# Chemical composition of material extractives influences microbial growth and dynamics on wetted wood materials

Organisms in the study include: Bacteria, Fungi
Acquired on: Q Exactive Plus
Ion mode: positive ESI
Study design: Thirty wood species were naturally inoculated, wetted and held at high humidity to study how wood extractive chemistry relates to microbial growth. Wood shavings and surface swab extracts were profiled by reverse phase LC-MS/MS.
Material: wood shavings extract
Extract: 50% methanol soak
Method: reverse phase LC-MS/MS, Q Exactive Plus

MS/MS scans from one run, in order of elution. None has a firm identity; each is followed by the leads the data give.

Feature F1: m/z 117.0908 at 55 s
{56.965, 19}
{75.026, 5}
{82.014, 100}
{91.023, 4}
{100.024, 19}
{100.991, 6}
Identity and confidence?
Tentative composition C6H13O2+. This scan alone may not settle the call. Much of the strong signal is not assigned to this ion.

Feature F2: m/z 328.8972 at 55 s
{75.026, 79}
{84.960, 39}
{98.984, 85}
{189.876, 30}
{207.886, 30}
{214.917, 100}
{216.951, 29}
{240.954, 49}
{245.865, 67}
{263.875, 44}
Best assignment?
Likely inorganic or metal-containing ion. (p = 0.80)

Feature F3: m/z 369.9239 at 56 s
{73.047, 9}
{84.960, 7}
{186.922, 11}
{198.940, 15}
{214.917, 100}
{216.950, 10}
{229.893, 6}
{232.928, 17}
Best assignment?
Likely inorganic or metal-containing ion. (p = 0.80)

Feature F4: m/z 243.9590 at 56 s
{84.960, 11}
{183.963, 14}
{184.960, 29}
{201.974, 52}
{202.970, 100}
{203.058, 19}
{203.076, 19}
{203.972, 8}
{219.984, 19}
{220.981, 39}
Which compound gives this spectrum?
Likely inorganic or metal-containing ion. (p = 0.80)

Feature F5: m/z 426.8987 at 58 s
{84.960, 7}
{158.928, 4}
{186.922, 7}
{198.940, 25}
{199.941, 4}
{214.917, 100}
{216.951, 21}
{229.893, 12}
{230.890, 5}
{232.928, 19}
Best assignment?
Likely inorganic or metal-containing ion. (p = 0.80)

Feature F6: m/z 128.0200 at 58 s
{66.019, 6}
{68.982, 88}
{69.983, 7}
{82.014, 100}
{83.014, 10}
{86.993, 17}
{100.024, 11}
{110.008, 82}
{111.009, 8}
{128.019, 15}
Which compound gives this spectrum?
Probably not a sample metabolite as such: magnesium adduct ion, MgC3H6NO3+. (p = 0.56)

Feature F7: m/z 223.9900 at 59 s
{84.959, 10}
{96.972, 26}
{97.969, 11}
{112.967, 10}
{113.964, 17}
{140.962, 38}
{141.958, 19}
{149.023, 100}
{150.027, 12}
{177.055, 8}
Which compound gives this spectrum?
Likely inorganic or metal-containing ion. (p = 0.80)

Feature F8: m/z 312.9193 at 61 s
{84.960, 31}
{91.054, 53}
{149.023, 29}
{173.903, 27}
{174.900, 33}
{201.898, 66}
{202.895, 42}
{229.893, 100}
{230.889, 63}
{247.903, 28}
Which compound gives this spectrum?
Likely inorganic or metal-containing ion. (p = 0.80)

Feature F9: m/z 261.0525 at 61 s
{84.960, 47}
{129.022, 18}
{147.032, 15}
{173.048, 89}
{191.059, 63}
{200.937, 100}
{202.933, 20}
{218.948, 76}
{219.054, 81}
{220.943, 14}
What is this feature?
Likely inorganic or metal-containing ion. (p = 0.80)

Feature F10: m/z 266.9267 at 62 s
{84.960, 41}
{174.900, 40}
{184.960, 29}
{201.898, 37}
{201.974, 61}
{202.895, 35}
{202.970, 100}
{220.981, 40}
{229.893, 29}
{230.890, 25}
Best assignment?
Likely inorganic or metal-containing ion. (p = 0.80)

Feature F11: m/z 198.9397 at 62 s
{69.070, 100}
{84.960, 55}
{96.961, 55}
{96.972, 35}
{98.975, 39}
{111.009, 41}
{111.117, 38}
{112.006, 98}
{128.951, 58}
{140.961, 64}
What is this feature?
Unknown.

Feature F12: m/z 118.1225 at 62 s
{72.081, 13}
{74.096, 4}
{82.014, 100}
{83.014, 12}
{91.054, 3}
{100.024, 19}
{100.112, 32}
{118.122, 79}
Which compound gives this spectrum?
Ion formula C6H16NO+; adduct and structure open. Much of the strong signal is not assigned to this ion.

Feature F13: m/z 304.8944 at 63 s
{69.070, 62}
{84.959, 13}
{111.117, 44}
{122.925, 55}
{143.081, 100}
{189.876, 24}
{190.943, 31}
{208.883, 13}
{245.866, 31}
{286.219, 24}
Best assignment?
Likely inorganic or metal-containing ion. This scan alone may not settle the call. (p = 0.77)

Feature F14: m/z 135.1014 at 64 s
{55.946, 5}
{56.965, 7}
{73.065, 100} (C4H9O+ from *CCOCC)
{74.068, 4}
{89.060, 22} (C4H9O2+ (loss of C2H6O))
{99.935, 39}
{117.946, 10}
Identity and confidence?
Likely 2-(2-Ethoxyethoxy)ethanol, CCOCCOCCO (C6H14O3, [M+H]+). (p = 0.77).
Chance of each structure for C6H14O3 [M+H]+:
- 0.77 2-(2-Ethoxyethoxy)ethanol, CCOCCOCCO
- 0.23 something else

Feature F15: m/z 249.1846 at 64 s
{84.959, 9}
{118.077, 26}
{160.124, 7}
{161.096, 100} (C11H13O+ (loss of C5H12O))
{162.099, 6}
{174.900, 19}
{176.119, 6}
{203.931, 9}
{213.916, 7}
{231.925, 20}
Identity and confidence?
Likely formula C16H24O2 ([M+H]+, ion C16H25O2+). (p = 0.85)

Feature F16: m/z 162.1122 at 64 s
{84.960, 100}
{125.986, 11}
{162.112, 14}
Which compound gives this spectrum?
Ion formula C7H16NO3+; adduct and structure open. Much of the strong signal is not assigned to this ion.

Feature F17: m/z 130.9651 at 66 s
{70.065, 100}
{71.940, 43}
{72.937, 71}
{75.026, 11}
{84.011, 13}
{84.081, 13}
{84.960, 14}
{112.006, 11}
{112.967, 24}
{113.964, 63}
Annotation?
Mass differences fit CH2O2 to 84.960.

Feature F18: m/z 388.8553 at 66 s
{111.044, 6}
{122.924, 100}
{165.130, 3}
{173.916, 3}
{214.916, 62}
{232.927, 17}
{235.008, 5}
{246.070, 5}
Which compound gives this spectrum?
Likely inorganic or metal-containing ion. (p = 0.80)

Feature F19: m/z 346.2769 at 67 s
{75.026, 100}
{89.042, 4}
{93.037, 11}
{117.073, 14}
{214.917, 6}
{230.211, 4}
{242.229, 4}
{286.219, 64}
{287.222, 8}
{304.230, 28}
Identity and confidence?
Candidate ion formulas, none certain: C19H40NO2S+ (score 0.18, explains 73%). Mass differences fit C3H6 to 304.230.

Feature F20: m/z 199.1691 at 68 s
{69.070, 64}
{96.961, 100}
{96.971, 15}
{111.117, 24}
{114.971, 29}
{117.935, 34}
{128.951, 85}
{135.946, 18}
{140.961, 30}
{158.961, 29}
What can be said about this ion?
Tentative composition C12H23O2+. Much of the strong signal is not assigned to this ion.

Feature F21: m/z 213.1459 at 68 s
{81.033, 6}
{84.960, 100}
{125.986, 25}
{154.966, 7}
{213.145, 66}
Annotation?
Likely inorganic or metal-containing ion. (p = 0.80)

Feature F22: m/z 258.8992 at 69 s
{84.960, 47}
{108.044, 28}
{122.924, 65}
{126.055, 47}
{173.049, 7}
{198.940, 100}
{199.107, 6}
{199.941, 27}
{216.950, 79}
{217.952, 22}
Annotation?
Likely inorganic or metal-containing ion. (p = 0.80)

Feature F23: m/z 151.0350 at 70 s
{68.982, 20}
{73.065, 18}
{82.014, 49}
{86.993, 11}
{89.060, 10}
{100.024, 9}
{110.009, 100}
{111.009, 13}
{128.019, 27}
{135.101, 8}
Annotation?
No confident match or formula.

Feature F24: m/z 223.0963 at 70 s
{96.972, 5}
{97.969, 9}
{113.964, 23}
{140.961, 8}
{141.958, 26}
{149.023, 100} (C8H5O3+ (loss of C4H10O))
{150.027, 5}
{177.054, 9} (C10H9O3+ (loss of C2H6O))
Which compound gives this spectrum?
Likely Diethyl phthalate, CCOC(=O)c1ccccc1C(=O)OCC or a close isomer (C12H14O4, [M+H]+). Likely class: Benzene and substituted derivatives. (p = 0.81).
Chance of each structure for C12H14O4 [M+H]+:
- 0.47 Diethyl phthalate, CCOC(=O)c1ccccc1C(=O)OCC
- 0.53 something else

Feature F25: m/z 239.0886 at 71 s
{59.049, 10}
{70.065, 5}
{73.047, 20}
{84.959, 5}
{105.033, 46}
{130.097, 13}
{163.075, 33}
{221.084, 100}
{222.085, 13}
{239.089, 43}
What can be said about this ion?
Ion formula C10H16NaO5+; adduct and structure open. This ion alone may not settle the call.

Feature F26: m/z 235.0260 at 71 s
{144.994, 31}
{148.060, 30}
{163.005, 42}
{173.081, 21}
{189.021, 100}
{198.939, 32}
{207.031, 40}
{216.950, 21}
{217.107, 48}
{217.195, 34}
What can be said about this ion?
Likely metal adduct ion. (p = 0.52)

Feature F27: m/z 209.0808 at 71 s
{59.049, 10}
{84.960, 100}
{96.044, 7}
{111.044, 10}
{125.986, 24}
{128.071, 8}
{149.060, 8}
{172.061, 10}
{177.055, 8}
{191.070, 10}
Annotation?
Tentative composition C11H13O4+. Much of the strong signal is not assigned to this ion.

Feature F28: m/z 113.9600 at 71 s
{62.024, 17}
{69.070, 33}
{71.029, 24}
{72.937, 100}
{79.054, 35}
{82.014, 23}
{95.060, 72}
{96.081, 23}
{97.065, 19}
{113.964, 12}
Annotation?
Unassigned.

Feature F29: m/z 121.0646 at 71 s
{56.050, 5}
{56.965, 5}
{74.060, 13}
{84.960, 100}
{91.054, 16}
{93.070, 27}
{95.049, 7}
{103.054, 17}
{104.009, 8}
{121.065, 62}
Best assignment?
Ion formula C8H9O+; adduct and structure open.

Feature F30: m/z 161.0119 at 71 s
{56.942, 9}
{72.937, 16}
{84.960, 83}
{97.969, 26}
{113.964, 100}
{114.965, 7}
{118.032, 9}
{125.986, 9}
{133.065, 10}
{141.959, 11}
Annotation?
Likely inorganic or metal-containing ion. (p = 0.80)

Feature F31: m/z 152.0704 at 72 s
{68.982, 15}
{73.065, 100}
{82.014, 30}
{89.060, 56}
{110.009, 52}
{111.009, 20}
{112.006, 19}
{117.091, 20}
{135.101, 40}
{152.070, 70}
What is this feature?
Likely formula C8H9NO2 ([M+H]+, ion C8H10NO2+).

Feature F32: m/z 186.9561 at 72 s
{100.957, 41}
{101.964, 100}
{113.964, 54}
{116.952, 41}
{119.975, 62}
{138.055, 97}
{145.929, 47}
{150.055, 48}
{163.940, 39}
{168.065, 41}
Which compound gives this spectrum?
Likely inorganic or metal-containing ion. (p = 0.80)

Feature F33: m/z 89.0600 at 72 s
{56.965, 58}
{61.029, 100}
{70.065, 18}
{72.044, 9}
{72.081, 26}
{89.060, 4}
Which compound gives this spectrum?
Mass differences fit C2H4 to 61.029. Small ions: 61.029 C2H5O2+.

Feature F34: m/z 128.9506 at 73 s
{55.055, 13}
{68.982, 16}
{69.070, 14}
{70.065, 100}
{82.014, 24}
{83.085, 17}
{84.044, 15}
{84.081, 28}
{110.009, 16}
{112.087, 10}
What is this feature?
No annotation.
